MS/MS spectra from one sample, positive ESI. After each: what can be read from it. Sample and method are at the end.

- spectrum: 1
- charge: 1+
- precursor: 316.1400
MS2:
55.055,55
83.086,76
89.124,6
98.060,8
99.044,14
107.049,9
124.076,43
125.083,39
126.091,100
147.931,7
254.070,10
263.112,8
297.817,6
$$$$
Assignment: Tentative composition C15H18N5O3+. Retention time: 3.8 min.
Peak assignments: m/z 55.055 C4H7+; m/z 83.086 C6H11+; m/z 98.060 C5H8NO+; m/z 99.044 C5H7O2+; m/z 107.049 C7H7O+; m/z 124.076 C7H10NO+; m/z 126.091 C7H12NO+; m/z 254.070 C14H10N2O3+•

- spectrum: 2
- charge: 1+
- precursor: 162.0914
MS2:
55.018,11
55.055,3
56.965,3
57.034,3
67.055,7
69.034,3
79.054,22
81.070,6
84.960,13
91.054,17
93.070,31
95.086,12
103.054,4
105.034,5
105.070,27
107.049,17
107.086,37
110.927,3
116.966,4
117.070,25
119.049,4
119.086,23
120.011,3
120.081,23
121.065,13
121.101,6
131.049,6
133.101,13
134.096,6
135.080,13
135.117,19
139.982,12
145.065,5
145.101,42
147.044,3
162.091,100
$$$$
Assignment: Tentative composition C10H12NO+. Retention time: 3.9 min.
Peak assignments: m/z 55.018 C3H3O+; m/z 55.055 C4H7+; m/z 57.034 C3H5O+; m/z 67.055 C5H7+ loss of C5H5NO; m/z 69.034 C4H5O+ loss of C6H7N; m/z 79.054 C6H7+ loss of C4H5NO; m/z 81.070 C6H9+ loss of C4H3NO; m/z 91.054 C7H7+ loss of C3H5NO; m/z 93.070 C7H9+ loss of C3H3NO; m/z 95.086 C7H11+ loss of C3HNO; m/z 103.054 C8H7+ loss of C2H5NO; m/z 105.034 C7H5O+ loss of C3H7N; m/z 105.070 C8H9+ loss of C2H3NO; m/z 107.049 C7H7O+ loss of C3H5N; m/z 107.086 C8H11+ loss of C2HNO; m/z 117.070 C9H9+ loss of CH3NO; m/z 119.049 C8H7O+ loss of C2H5N; m/z 119.086 C9H11+ loss of HNCO; m/z 120.081 C8H10N+ loss of C2H2O; m/z 121.065 C8H9O+ loss of C2H3N; m/z 131.049 C9H7O+ loss of CH5N; m/z 134.096 C9H12N+ loss of CO; m/z 135.080 C9H11O+ loss of HCN; m/z 145.065 C10H9O+ loss of NH3; m/z 162.091 precursor

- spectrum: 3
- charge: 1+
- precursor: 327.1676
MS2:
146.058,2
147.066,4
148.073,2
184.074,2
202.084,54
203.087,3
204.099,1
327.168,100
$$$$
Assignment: Tentative composition C17H24N2NaO3+. Retention time: 3.9 min.
Peak assignments: m/z 184.074 C10H11NNaO+; m/z 202.084 C10H13NNaO2+; m/z 327.168 precursor

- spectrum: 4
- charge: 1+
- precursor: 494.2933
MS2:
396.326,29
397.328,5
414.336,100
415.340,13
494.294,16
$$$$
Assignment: C27H44NO5S+; most likely C27H43NO5S as [M+H]+. No structure assigned. Retention time: 3.9 min.
Peak assignments: m/z 396.326 C27H42NO+ loss of H2O4S; m/z 414.336 C27H44NO2+ loss of SO3; m/z 494.294 precursor

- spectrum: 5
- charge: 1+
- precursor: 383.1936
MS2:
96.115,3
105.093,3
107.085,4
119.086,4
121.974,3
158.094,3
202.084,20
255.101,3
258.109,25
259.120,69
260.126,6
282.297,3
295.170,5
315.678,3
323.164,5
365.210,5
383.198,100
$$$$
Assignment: Candidate ion formulas, none certain: C20H28N2NaO4+ 0.13. Fragments with one fitting formula: 119.086 C9H11+, 107.085 C8H11+. Retention time: 4.0 min.

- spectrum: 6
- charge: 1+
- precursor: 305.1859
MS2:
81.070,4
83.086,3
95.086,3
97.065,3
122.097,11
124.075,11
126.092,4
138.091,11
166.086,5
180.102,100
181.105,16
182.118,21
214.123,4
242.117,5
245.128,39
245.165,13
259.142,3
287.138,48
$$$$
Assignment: Tentative composition C17H25N2O3+. Retention time: 4.0 min.
Peak assignments: m/z 122.097 C8H12N+; m/z 124.075 C7H10NO+; m/z 138.091 C8H12NO+; m/z 166.086 C9H12NO2+; m/z 180.102 C10H14NO2+; m/z 182.118 C10H16NO2+; m/z 242.117 C15H16NO2+ loss of C2H9NO; m/z 245.128 C14H17N2O2+ loss of C3H8O; m/z 245.165 C15H21N2O+ loss of C2H4O2

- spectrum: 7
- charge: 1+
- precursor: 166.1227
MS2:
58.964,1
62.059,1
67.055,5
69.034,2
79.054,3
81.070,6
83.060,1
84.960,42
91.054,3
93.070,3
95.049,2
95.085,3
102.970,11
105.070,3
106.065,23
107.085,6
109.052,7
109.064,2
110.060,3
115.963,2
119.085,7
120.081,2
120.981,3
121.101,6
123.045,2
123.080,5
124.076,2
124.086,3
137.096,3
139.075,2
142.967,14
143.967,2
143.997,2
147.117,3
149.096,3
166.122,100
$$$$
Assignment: Tentative composition C10H16NO+. Retention time: 4.0 min.

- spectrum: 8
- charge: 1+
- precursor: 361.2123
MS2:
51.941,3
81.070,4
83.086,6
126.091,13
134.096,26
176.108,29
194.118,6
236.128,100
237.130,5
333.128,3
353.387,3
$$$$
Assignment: Candidate ion formulas, none certain: C20H29N2O4+ 0.40. Fragments with one fitting formula: 134.096 C9H12N+, 126.091 C7H12NO+, 83.086 C6H11+. Retention time: 4.0 min.

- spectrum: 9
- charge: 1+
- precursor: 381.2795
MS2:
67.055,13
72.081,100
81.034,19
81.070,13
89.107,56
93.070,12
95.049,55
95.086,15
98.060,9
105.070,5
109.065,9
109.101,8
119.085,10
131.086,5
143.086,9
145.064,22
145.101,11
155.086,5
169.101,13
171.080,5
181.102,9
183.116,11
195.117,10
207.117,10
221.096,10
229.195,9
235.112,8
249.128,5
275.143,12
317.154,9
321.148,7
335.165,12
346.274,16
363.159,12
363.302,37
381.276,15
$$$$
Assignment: Fragments with one fitting formula: 169.101 C13H13+, 145.101 C11H13+, 143.086 C11H11+, 119.085 C9H11+, 109.101 C8H13+, 109.065 C7H9O+, 105.070 C8H9+, 98.060 C5H8NO+, 95.086 C7H11+, 95.049 C6H7O+, 93.070 C7H9+, 89.107 C4H13N2+, 81.070 C6H9+, 81.034 C5H5O+, 72.081 C4H10N+, 67.055 C5H7+. Retention time: 4.1 min.

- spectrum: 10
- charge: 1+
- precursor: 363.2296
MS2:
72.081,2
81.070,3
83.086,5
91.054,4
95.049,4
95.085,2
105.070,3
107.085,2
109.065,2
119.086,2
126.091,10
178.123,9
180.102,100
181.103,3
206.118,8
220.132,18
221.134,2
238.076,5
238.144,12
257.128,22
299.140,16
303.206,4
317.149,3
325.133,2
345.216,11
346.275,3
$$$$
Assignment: Fragments with one fitting formula: 126.091 C7H12NO+, 83.086 C6H11+. Retention time: 4.1 min.

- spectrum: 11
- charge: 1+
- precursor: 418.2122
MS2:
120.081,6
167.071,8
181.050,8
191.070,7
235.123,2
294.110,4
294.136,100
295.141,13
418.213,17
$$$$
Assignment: Fragments with one fitting formula: 167.071 C9H11O3+, 120.081 C8H10N+. Retention time: 4.1 min.

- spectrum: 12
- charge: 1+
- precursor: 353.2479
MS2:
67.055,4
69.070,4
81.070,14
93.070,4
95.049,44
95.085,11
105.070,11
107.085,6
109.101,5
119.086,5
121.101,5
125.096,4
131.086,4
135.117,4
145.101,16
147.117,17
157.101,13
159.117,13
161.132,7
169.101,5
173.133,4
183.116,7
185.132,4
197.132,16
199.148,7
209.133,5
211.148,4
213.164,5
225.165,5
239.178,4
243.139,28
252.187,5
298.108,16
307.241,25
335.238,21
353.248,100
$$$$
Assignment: Tentative composition C24H33O2+. Retention time: 4.1 min.
Peak assignments: m/z 67.055 C5H7+; m/z 69.070 C5H9+; m/z 81.070 C6H9+; m/z 93.070 C7H9+; m/z 95.049 C6H7O+; m/z 95.085 C7H11+; m/z 105.070 C8H9+; m/z 107.085 C8H11+; m/z 109.101 C8H13+; m/z 119.086 C9H11+; m/z 121.101 C9H13+; m/z 125.096 C8H13O+; m/z 131.086 C10H11+; m/z 135.117 C10H15+; m/z 145.101 C11H13+; m/z 147.117 C11H15+; m/z 157.101 C12H13+; m/z 159.117 C12H15+; m/z 161.132 C12H17+; m/z 169.101 C13H13+; m/z 173.133 C13H17+; m/z 183.116 C14H15+; m/z 185.132 C14H17+; m/z 197.132 C15H17+; m/z 199.148 C15H19+; m/z 211.148 C16H19+; m/z 213.164 C16H21+; m/z 239.178 C18H23+; m/z 243.139 C16H19O2+; m/z 252.187 C19H24+•; m/z 307.241 C23H31+ loss of CH2O2; m/z 335.238 C24H31O+ loss of H2O; m/z 353.248 precursor

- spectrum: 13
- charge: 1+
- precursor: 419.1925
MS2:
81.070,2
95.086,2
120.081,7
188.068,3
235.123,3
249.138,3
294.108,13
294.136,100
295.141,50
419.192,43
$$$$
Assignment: Candidate ion formulas, none certain: C20H27N4O6+ 0.13. Fragments with one fitting formula: 120.081 C8H10N+. Retention time: 4.2 min.

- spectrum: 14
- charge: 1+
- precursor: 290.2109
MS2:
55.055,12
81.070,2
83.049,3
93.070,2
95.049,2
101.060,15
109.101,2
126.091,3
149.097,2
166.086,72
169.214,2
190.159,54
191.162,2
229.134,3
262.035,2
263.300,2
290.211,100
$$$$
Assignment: Tentative composition C18H28NO2+. Retention time: 4.2 min.
Peak assignments: m/z 55.055 C4H7+; m/z 101.060 C5H9O2+; m/z 126.091 C7H12NO+; m/z 166.086 C9H12NO2+; m/z 190.159 C13H20N+; m/z 290.211 precursor

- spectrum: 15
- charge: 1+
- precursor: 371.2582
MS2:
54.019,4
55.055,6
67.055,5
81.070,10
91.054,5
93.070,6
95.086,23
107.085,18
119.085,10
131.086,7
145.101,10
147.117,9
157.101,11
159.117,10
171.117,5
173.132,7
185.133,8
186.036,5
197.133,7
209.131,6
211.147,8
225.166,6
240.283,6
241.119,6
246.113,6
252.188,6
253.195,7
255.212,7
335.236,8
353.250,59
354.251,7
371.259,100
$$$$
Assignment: Composition C24H35O3+; not identified further. Class: Steroids and steroid derivatives. Retention time: 4.2 min.
Peak assignments: m/z 55.055 C4H7+; m/z 67.055 C5H7+; m/z 81.070 C6H9+; m/z 91.054 C7H7+; m/z 93.070 C7H9+; m/z 95.086 C7H11+; m/z 107.085 C8H11+; m/z 119.085 C9H11+; m/z 131.086 C10H11+; m/z 145.101 C11H13+; m/z 147.117 C11H15+; m/z 157.101 C12H13+; m/z 159.117 C12H15+; m/z 171.117 C13H15+; m/z 173.132 C13H17+; m/z 185.133 C14H17+; m/z 197.133 C15H17+; m/z 211.147 C16H19+; m/z 253.195 C19H25+; m/z 335.236 C24H31O+ loss of 2 H2O; m/z 371.259 precursor

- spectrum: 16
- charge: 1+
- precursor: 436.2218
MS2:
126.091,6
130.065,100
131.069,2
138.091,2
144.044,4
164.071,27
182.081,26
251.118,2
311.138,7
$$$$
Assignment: Tentative composition C25H30N3O4+. Retention time: 4.3 min.
Peak assignments: m/z 126.091 C7H12NO+; m/z 130.065 C9H8N+; m/z 164.071 C9H10NO2+; m/z 182.081 C9H12NO3+; m/z 311.138 C18H19N2O3+

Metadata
Sample origin: Homo sapiens
Acquired on: Q Exactive
Sample: material: stool; method: C18 reverse phase, positive mode, Q Exactive; treatment: sleep restriction/sleep loss; extract: ethanol-water (9:1); time: visit 1
Data set: ONR Primary - Stool
Keywords: metabolomics, GNPS, Humans, Sleep
